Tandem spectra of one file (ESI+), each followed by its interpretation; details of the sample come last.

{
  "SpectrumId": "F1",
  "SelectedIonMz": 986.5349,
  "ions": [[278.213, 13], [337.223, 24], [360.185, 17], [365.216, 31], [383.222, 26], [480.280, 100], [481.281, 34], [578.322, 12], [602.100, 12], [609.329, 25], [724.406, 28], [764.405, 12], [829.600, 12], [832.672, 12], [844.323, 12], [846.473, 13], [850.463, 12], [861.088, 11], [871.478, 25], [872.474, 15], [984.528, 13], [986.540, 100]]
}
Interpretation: Best ion formula, uncertain: C51H72N9O11+. (p = 0.60). RT 4.4 min.

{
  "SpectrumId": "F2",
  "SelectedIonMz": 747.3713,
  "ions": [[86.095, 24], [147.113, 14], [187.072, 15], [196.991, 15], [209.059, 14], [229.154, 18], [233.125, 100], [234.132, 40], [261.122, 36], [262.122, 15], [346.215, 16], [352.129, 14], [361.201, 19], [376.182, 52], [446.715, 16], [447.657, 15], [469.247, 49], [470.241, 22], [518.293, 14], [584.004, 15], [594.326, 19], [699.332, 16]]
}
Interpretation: Ion C39H51N6O9+, likely [M+H]+ of C39H50N6O9; structure open. Class: Polypeptides. This scan alone may not settle the call. (p = 0.89). RT 4.5 min.
Fragment ions: m/z 86.095 C5H12N+; m/z 147.113 C6H15N2O2+; m/z 196.991 C4H5O9+; m/z 209.059 C14H9O2+; m/z 229.154 C11H21N2O3+; m/z 261.122 C14H17N2O3+; m/z 346.215 C24H28NO+; m/z 352.129 C19H18N3O4+; m/z 469.247 C30H33N2O3+

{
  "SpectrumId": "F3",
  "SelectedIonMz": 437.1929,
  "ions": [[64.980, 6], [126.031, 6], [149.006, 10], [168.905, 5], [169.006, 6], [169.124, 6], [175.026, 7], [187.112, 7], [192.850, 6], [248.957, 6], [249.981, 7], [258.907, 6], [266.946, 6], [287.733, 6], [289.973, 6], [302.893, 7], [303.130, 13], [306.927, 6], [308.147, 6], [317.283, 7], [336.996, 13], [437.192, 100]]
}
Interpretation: The ion is C24H30NaO6+. Another ion of the same compound would help confirm this. RT 6.1 min.

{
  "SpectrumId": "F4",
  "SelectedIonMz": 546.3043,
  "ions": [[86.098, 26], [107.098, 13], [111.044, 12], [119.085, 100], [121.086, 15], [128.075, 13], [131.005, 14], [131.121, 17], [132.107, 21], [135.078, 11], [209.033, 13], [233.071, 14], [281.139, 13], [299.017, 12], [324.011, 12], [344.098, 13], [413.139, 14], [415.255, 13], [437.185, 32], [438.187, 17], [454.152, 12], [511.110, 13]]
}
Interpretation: By mass alone: 121.086 C5H13O3+. RT 6.2 min.

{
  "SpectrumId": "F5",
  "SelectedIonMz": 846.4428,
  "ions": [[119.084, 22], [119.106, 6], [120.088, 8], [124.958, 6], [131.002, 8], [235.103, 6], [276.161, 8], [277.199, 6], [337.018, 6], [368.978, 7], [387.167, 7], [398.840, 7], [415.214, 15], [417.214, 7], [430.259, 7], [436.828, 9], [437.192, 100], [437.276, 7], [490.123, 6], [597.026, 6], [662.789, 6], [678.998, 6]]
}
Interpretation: Best ion formula, uncertain: C48H64NO12+. Another ion of the same compound would help confirm this. (p = 0.68). RT 6.2 min.
Fragment ions: m/z 119.084 C9H11+; m/z 119.106 C6H15O2+; m/z 276.161 C16H22NO3+; m/z 277.199 C14H29O5+; m/z 337.018 C14H9O10+; m/z 415.214 C17H35O11+; m/z 430.259 C25H36NO5+; m/z 437.192 C26H29O6+

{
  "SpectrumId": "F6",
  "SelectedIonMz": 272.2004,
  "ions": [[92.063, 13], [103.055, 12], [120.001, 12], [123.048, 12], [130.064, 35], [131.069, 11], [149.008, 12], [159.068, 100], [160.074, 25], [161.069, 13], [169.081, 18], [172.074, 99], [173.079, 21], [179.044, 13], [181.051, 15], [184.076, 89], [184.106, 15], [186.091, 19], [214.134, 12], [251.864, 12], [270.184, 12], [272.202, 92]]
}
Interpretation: By mass alone: 103.055 C8H7+. RT 6.3 min.

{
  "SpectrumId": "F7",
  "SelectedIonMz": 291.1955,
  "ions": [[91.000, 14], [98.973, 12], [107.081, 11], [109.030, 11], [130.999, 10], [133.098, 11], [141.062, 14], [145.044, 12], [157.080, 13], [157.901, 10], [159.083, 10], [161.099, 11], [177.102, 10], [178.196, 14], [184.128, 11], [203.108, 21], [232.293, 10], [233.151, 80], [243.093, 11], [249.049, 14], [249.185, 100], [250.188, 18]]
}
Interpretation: Ion C18H27O3+, likely [M+H]+ of C18H26O3; structure open. (p = 0.74). RT 6.7 min.
Fragment ions: m/z 203.108 C13H15O2+ loss of C5H12O; m/z 233.151 C15H21O2+ loss of C3H6O; m/z 249.185 C16H25O2+ loss of C2H2O

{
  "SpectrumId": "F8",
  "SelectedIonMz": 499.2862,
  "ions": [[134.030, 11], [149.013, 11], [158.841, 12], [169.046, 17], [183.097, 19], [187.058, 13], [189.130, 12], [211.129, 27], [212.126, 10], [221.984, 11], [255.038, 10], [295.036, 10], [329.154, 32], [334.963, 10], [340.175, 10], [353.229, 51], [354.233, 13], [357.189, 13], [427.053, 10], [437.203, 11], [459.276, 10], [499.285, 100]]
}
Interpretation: Best ion formula, uncertain: C24H44NaO9+. This scan alone may not settle the call. RT 6.7 min.

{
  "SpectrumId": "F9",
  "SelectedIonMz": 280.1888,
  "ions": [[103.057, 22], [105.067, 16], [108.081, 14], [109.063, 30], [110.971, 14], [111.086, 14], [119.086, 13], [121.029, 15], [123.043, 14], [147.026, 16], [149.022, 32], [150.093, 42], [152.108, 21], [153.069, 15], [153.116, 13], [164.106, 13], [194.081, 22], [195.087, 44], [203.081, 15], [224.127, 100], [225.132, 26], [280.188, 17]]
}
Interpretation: Best ion formula, uncertain: C16H26NO3+. RT 6.8 min.

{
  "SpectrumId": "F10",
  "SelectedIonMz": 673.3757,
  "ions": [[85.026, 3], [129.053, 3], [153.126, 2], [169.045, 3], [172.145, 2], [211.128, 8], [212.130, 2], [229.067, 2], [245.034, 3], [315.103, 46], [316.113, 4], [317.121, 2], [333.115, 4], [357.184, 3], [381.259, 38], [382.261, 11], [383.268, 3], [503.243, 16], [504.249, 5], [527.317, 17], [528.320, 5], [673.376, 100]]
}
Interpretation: [M+Na]+ of C32H58O13; a weak lead is Rha-Rha-C10-C10, CCCCCCCC(CC(=O)O)OC(=O)CC(CCCCCCC)OC1OC(C)C(O)C(O)C1OC1OC(C)C(O)C(O)C1O or something close to it. Class: Fatty Acyls. (p = 0.66). RT 6.9 min.
Chance of each structure for C32H58O13 [M+Na]+: Rha-Rha-C10-C10, CCCCCCCC(CC(=O)O)OC(=O)CC(CCCCCCC)OC1OC(C)C(O)C(O)C1OC1OC(C)C(O)C(O)C1O 0.66; CCCCCCCC(CC(=O)O)OC(=O)CC(CCCCCCC)OC1OC(C)C(O)C(OC2OC(C)C(O)C(O)C2O)C1O 0.06; CCCCCCCC(CC(=O)O)OC(=O)CC(CCCCCCC)OC1(OC2OC(C)C(O)C(O)C2O)COC(C)C(O)C1O 0.05; CCCCCC(C)C(CC(=O)O)OC(=O)CC(OC1OC(C)C(O)C(O)C1OC1OC(C)C(O)C(O)C1O)C(C)CCCCC 0.04; not listed 0.19
Fragment ions: m/z 85.026 C2H6NaO2+; m/z 129.053 C4H10NaO3+; m/z 211.128 C10H20NaO3+; m/z 229.067 C8H14NaO6+; m/z 381.259 C20H38NaO5+; m/z 527.317 C26H48NaO9+; m/z 673.376 precursor

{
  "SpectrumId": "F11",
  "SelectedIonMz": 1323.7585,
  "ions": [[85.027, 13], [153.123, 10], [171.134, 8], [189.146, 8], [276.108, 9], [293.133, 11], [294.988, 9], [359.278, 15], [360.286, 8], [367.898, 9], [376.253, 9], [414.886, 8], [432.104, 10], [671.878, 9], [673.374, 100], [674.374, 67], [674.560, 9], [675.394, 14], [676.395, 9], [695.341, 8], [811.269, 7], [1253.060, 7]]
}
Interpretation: The ion is C64H116NaO26+. Another ion of the same compound would help confirm this. Much of the strong signal is not assigned to this ion. RT 7.0 min.

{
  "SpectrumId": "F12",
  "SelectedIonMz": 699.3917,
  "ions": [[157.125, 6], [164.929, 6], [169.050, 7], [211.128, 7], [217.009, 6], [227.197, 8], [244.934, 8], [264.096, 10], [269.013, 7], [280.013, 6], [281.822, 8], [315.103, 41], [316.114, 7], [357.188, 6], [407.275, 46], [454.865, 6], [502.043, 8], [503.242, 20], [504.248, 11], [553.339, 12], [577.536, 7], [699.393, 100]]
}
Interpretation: Ion C34H60NaO13+, likely [M+Na]+ of C34H60O13; structure open. Class: Fatty Acyls. This scan alone may not settle the call. (p = 0.92). RT 7.3 min.
Chance of each structure for C34H60O13 [M+Na]+: CCCCCCCC=CC(CC(=O)O)OC(=O)CC(CCCCCCC)OC1OC(C)C(O)C(O)C1OC1OC(C)C(O)C(O)C1O (in silico) 0.11; not listed 0.89
Fragment ions: m/z 169.050 C8H9O4+; m/z 211.128 C10H20NaO3+; m/z 503.242 C22H40NaO11+; m/z 553.339 C30H49O9+; m/z 699.393 precursor

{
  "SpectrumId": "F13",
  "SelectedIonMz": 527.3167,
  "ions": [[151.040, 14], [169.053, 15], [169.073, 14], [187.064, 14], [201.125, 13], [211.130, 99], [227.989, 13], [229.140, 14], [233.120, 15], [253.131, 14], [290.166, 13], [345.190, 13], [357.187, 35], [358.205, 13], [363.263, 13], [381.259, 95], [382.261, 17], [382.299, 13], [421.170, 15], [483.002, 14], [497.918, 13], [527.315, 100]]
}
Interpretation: [M+Na]+ of C26H48O9; probably Rha-C10-C10, CCCCCCCC(CC(=O)O)OC(=O)CC(CCCCCCC)OC1OC(C)C(O)C(O)C1O or a near isomer. Class: Fatty Acyls. This scan alone may not settle the call. (p = 0.76). RT 7.4 min.
Chance of each structure for C26H48O9 [M+Na]+: Rha-C10-C10, CCCCCCCC(CC(=O)O)OC(=O)CC(CCCCCCC)OC1OC(C)C(O)C(O)C1O 0.76; not listed 0.24
Fragment ions: m/z 151.040 C8H7O3+; m/z 201.125 C12H18NaO+; m/z 211.130 C10H20NaO3+; m/z 229.140 C10H22NaO4+; m/z 345.190 C17H29O7+; m/z 381.259 C20H38NaO5+; m/z 527.315 precursor

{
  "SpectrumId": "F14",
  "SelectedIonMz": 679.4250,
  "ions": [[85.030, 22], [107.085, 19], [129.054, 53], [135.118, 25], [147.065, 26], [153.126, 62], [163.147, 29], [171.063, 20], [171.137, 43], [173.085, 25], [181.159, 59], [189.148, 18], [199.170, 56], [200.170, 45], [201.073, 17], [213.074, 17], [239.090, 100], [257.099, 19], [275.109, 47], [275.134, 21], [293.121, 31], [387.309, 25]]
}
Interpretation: Ion C34H63O13+, likely [M+H]+ of C34H62O13; structure open. Class: Fatty Acyls. (p = 0.75). RT 7.6 min.
Chance of each structure for C34H62O13 [M+H]+: CCCCCCCCCC(CC(=O)O)OC(=O)CC(CCCCCCC)OC1OC(C)C(O)C(O)C1OC1OC(C)C(O)C(O)C1O 0.08; CCCCCCCCCC(CC(=O)OC(CCCCCCC)CC(=O)O)OC1OC(C)C(O)C(O)C1OC1OC(C)C(O)C(O)C1O 0.05; CCCCCCCCCC(CC(=O)O)OC(=O)CC(CCCCCCC)OC1OC(C)C(O)C(O)C1(O)C1OC(C)C(O)C(O)C1O 0.05; not listed 0.82
Fragment ions: m/z 107.085 C8H11+; m/z 129.054 C6H9O3+; m/z 147.065 C6H11O4+; m/z 153.126 C10H17O+; m/z 163.147 C12H19+; m/z 171.063 C8H11O4+; m/z 171.137 C10H19O2+; m/z 181.159 C12H21O+; m/z 189.148 C10H21O3+; m/z 199.170 C12H23O2+; m/z 213.074 C10H13O5+; m/z 239.090 C12H15O5+; m/z 257.099 C12H17O6+; m/z 275.109 C12H19O7+; m/z 293.121 C12H21O8+; m/z 387.309 C22H43O5+

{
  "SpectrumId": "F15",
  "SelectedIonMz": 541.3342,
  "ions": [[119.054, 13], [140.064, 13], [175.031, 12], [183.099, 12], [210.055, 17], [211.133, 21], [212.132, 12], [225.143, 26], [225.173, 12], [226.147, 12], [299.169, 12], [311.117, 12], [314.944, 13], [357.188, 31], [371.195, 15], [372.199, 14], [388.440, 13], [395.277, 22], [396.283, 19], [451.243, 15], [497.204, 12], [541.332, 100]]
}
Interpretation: Best ion formula, uncertain: C27H50NaO9+. This scan alone may not settle the call. RT 7.7 min.

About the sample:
Source given for the study: Homo sapiens
MS platform: maXis
Preparation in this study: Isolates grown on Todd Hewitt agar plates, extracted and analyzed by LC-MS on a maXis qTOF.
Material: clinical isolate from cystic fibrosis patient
Medium: Todd Hewitt agar
Dataset: CF Strains Todd Hewitt Agar
